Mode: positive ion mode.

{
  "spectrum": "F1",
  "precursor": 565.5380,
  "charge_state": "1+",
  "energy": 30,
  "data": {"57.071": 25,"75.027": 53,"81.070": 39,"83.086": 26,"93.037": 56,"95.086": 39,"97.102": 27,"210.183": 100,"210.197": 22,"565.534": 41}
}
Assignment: Low-mass fragments fit 97.102 C7H13+, 95.086 C7H11+, 83.086 C6H11+, 81.070 C6H9+. The spectrum may be mixed. Retention 1425 s.

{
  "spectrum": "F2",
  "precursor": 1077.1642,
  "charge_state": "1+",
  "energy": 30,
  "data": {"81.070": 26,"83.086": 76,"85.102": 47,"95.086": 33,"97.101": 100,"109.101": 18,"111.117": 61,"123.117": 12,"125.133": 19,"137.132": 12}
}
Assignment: Low-mass fragments fit 125.133 C9H17+, 123.117 C9H15+, 111.117 C8H15+, 109.101 C8H13+, 97.101 C7H13+, 95.086 C7H11+, 85.102 C6H13+, 83.086 C6H11+, 81.070 C6H9+. Retention 1424 s.

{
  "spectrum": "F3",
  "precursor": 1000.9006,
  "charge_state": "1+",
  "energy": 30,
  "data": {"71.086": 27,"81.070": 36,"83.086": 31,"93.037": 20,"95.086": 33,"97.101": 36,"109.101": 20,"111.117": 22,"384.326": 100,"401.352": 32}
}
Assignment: Low-mass fragments fit 111.117 C8H15+, 109.101 C8H13+, 97.101 C7H13+, 95.086 C7H11+, 83.086 C6H11+, 81.070 C6H9+, 71.086 C5H11+. Retention 1425 s.

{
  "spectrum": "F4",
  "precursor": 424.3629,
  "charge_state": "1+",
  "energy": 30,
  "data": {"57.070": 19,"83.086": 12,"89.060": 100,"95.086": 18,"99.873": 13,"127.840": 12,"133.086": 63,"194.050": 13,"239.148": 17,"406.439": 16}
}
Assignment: Likely Laureth-5, CCCCCCCCCCCCOCCOCCOCCOCCOCCO or a close isomer (C22H46O6, [M+NH4]+). Retention 1425 s.
Chance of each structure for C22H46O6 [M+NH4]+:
- 17% Laureth-5, CCCCCCCCCCCCOCCOCCOCCOCCOCCO
- 83% none of these
Peak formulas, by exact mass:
- 57.070 C4H9+
- 83.086 C6H11+
- 95.086 C7H11+

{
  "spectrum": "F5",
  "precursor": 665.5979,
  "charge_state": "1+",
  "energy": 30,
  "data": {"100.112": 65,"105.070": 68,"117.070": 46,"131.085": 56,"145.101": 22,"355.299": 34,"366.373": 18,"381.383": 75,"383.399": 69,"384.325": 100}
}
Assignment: Low-mass fragments fit 145.101 C11H13+, 131.085 C10H11+, 117.070 C9H9+, 105.070 C8H9+, 100.112 C6H14N+. The spectrum may be mixed. Retention 1424 s.

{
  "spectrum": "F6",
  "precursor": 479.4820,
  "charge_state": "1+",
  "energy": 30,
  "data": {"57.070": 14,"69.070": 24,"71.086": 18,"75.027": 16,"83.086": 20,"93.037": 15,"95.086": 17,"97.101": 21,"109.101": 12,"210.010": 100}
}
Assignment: Ion formula probably C32H63O2+. Retention 1423 s.
Peak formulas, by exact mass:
- 57.070 C4H9+
- 69.070 C5H9+
- 71.086 C5H11+
- 83.086 C6H11+
- 95.086 C7H11+
- 97.101 C7H13+
- 109.101 C8H13+

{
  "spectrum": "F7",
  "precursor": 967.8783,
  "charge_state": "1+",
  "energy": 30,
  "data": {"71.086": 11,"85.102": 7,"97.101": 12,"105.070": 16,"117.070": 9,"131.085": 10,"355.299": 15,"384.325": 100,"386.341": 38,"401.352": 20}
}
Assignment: Low-mass fragments fit 131.085 C10H11+, 117.070 C9H9+, 105.070 C8H9+, 97.101 C7H13+, 85.102 C6H13+, 71.086 C5H11+. Retention 1424 s.

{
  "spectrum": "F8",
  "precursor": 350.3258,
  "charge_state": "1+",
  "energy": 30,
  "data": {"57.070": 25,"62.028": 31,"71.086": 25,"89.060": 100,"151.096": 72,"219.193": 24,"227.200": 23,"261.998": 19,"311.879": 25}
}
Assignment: Tentatively 2-[2-(2-tridecoxyethoxy)ethoxy]ethanol, CCCCCCCCCCCCCOCCOCCOCCO or a related isomer (C19H40O4, [M+NH4]+). Retention 1425 s.
Chance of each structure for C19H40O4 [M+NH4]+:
- 37% 2-[2-(2-tridecoxyethoxy)ethoxy]ethanol, CCCCCCCCCCCCCOCCOCCOCCO
- 4% 2-[2-(2-tridecan-2-yloxyethoxy)ethoxy]ethanol, CCCCCCCCCCCC(C)OCCOCCOCCO
- 59% none of these
Peak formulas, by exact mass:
- 57.070 C4H9+
- 71.086 C5H11+
- 151.096 C6H15O4+ (loss of C13H29N)

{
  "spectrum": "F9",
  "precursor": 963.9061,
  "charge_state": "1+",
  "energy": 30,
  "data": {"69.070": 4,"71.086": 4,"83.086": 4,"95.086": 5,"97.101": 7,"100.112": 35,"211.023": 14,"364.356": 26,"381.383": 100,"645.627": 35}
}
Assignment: Low-mass fragments fit 100.112 C6H14N+, 97.101 C7H13+. Retention 1425 s.

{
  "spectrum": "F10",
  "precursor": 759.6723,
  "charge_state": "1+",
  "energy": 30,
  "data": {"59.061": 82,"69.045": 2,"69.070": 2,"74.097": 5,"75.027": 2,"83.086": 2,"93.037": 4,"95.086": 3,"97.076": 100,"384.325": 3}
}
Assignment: Low-mass fragments fit 97.076 C5H9N2+, 74.097 C4H12N+. The spectrum may be mixed. Retention 1424 s.

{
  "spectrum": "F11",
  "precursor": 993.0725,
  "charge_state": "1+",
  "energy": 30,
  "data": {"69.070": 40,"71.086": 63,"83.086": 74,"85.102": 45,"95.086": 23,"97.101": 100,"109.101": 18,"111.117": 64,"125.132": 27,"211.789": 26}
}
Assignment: Low-mass fragments fit 125.132 C9H17+, 111.117 C8H15+, 109.101 C8H13+, 97.101 C7H13+, 95.086 C7H11+, 85.102 C6H13+, 83.086 C6H11+, 71.086 C5H11+, 69.070 C5H9+. Retention 1425 s.

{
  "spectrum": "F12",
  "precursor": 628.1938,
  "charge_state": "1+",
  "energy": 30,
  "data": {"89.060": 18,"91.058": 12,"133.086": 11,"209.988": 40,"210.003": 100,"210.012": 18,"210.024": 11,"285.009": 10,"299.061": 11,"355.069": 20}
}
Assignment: Low-mass fragments fit 133.086 C6H13O3+, 89.060 C4H9O2+. Often a marker: 89.060 (polyethylene glycol unit); isomers are possible. Retention 1423 s.

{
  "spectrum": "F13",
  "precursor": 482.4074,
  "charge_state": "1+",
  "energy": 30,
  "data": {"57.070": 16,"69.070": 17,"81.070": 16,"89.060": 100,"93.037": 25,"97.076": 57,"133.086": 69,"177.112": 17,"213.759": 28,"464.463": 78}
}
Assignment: Low-mass fragments fit 133.086 C6H13O3+, 97.076 C5H9N2+, 89.060 C4H9O2+, 81.070 C6H9+, 69.070 C5H9+. Often a marker: 133.086 (polyethylene glycol unit), 89.060 (polyethylene glycol unit); isomers are possible. The spectrum may be mixed. Retention 1424 s.

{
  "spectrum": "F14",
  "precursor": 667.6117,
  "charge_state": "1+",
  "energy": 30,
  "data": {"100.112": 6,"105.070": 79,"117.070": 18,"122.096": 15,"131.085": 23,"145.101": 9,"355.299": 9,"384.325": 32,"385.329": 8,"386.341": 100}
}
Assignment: Low-mass fragments fit 131.085 C10H11+, 122.096 C8H12N+, 117.070 C9H9+, 105.070 C8H9+, 100.112 C6H14N+. Retention 1424 s.

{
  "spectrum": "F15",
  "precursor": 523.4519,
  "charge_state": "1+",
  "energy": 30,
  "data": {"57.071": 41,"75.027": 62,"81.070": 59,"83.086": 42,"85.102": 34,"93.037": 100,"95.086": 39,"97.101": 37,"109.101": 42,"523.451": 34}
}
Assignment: Low-mass fragments fit 109.101 C8H13+, 97.101 C7H13+, 95.086 C7H11+, 85.102 C6H13+, 83.086 C6H11+, 81.070 C6H9+. Retention 1425 s.

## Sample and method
MS platform: Thermo Q Exactive HF-X Orbitrap
Preparation in this study: Plasma fractionated by FPLC (Superose 6); lipids extracted with MTBE/methanol/water with SPLASH internal standard; reversed-phase C30 LC-MS, Q Exactive HF-X, polarity switching, 200-1400 m/z.
Run type: pooled QC
Method: reversed phase C30, polarity switching
Sample: sample source: Plasma VLDL Fraction; chromatography: Reversed phase; Thermo Accucore C30 (150 x 2.1 mm, 2.6 µm); sec fraction: QC Pool
Study: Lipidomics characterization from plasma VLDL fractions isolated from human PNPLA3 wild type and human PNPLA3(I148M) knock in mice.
